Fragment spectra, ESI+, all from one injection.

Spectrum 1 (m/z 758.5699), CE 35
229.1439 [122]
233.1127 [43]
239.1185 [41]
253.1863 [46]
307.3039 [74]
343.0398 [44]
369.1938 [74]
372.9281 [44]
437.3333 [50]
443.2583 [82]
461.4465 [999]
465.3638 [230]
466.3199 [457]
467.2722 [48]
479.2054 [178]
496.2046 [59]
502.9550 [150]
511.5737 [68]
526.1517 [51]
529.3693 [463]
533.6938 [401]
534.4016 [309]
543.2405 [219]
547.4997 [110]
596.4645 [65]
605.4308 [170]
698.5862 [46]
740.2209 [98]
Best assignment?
Best ion formula, uncertain: C42H81NO8P+. A better scan would help confirm this. It comes off at 89.6 min.

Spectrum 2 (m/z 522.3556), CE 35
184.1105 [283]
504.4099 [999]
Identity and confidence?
Best ion formula, uncertain: C26H53NO7P+. A better scan would help confirm this. Some main peaks are unassigned, so the spectrum may be mixed. It comes off at 90.3 min.

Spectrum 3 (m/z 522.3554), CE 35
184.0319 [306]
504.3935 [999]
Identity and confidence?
Best ion formula, uncertain: C26H53NO7P+. A better scan would help confirm this. Some main peaks are unassigned, so the spectrum may be mixed. It comes off at 89.8 min.

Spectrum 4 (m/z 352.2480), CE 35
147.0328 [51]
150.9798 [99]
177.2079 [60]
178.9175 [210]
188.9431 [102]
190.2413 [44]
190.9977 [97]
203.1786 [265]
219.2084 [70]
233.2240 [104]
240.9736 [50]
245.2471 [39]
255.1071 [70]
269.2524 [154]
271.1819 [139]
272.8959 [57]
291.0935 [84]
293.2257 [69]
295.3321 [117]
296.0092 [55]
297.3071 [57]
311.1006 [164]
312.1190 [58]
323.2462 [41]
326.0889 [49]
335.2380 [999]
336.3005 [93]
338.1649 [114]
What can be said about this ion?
Best ion formula, uncertain: C20H34NO4+. Some main peaks are unassigned, so the spectrum may be mixed. It comes off at 90.8 min.

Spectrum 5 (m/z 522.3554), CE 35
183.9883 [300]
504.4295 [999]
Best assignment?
Best ion formula, uncertain: C26H53NO7P+. A better scan would help confirm this. Some main peaks are unassigned, so the spectrum may be mixed. It comes off at 89.4 min.

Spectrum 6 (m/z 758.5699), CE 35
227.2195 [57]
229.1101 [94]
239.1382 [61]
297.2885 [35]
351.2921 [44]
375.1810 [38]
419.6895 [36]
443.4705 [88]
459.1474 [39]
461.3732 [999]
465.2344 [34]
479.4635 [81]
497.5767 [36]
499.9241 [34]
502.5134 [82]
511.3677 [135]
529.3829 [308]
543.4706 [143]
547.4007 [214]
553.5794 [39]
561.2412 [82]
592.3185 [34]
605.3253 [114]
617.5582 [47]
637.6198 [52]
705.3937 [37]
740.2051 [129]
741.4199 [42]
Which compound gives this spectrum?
Best ion formula, uncertain: C42H81NO8P+. A better scan would help confirm this. It comes off at 90.0 min.

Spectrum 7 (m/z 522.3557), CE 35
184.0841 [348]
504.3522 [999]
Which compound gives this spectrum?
Best ion formula, uncertain: C26H53NO7P+. A better scan would help confirm this. It comes off at 90.3 min.

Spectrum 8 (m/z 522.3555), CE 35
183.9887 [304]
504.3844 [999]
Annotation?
Best ion formula, uncertain: C26H53NO7P+. A better scan would help confirm this. Some main peaks are unassigned, so the spectrum may be mixed. It comes off at 89.9 min.

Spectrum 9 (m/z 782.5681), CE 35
313.3428 [59]
446.4442 [38]
491.3418 [71]
502.4473 [999] C29H60NO5+
520.3159 [463]
527.5168 [31]
541.5978 [54]
553.6051 [32]
599.5885 [46]
602.1768 [31]
722.4067 [86]
723.5480 [38]
763.2743 [144]
764.5416 [43]
Which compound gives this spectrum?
Best ion formula, uncertain: C44H81NO8P+. It comes off at 89.7 min.

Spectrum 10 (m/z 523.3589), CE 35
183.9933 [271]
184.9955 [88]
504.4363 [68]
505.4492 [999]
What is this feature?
Best ion formula, uncertain: C26H53NO7P+. What was isolated is the M+1 isotope of that ion. It comes off at 90.1 min.

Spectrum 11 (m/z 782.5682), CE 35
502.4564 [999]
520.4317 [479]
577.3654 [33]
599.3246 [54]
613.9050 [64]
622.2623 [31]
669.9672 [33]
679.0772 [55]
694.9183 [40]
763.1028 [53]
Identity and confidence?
Best ion formula, uncertain: C44H81NO8P+. A better scan would help confirm this. It comes off at 91.5 min.

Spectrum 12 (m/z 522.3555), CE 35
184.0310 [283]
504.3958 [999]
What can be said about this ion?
Best ion formula, uncertain: C26H53NO7P+. Some main peaks are unassigned, so the spectrum may be mixed. It comes off at 89.4 min.

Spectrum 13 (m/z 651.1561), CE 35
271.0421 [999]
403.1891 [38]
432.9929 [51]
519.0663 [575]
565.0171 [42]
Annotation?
Tentative formulas, best first: C21H37N2O17P2+ (score 0.64, explains 83%). Top candidate: [M+H]+ of C21H36N2O17P2. It comes off at 90.0 min.

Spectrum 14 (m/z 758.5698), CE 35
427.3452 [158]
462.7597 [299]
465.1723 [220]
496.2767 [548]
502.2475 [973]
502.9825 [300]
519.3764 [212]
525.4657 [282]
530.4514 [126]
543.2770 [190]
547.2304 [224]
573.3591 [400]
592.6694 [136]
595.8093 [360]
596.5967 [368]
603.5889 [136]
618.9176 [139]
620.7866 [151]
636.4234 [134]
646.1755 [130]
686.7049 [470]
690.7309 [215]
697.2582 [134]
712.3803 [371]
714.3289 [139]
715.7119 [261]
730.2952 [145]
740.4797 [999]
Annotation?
Best ion formula, uncertain: C42H81NO8P+. Some main peaks are unassigned, so the spectrum may be mixed. It comes off at 91.3 min.

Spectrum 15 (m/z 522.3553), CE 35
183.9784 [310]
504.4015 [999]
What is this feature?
Best ion formula, uncertain: C26H53NO7P+. A better scan would help confirm this. Some main peaks are unassigned, so the spectrum may be mixed. It comes off at 89.9 min.

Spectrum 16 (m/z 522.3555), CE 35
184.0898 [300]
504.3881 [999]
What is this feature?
Best ion formula, uncertain: C26H53NO7P+. A better scan would help confirm this. Some main peaks are unassigned, so the spectrum may be mixed. It comes off at 89.5 min.

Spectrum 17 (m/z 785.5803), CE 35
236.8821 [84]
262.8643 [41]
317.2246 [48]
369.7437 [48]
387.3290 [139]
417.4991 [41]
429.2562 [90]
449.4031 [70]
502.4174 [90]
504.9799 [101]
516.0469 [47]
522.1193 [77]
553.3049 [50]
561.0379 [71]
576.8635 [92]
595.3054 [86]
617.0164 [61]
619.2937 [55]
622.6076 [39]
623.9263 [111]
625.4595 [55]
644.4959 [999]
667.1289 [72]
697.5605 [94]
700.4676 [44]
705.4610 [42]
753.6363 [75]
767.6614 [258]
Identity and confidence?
Best ion formula, uncertain: C43H82N2O8P+. The spectrum may be mixed. It comes off at 89.7 min.

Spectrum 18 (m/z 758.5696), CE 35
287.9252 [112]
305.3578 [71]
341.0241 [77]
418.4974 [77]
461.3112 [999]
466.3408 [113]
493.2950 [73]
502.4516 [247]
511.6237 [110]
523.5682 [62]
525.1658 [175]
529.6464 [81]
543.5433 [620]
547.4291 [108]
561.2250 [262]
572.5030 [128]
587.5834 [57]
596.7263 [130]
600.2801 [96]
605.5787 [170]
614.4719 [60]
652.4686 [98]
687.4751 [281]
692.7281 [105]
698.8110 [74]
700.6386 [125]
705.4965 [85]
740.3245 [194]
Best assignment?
Best ion formula, uncertain: C42H81NO8P+. A better scan would help confirm this. It comes off at 90.5 min.

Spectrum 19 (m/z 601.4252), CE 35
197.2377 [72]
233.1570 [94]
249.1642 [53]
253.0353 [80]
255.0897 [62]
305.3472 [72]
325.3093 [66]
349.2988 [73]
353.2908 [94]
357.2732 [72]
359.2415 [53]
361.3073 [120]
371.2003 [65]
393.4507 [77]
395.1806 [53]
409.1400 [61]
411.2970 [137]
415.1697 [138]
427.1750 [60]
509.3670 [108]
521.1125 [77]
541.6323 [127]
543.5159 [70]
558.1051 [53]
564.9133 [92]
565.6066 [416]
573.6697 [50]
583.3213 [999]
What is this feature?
Best ion formula, uncertain: C40H57O4+. A better scan would help confirm this. Some main peaks are unassigned, so the spectrum may be mixed. It comes off at 91.6 min.

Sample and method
Listed for the study as a whole: Petroselinum crispum, blank sample
MS platform: LTQ-FT (Thermo Fisher Scientific)
Sample: cultivar: Paramount; tissue: shoot; organism: Petroselinum crispum
Project: LC-MS analysis of parsley
Repository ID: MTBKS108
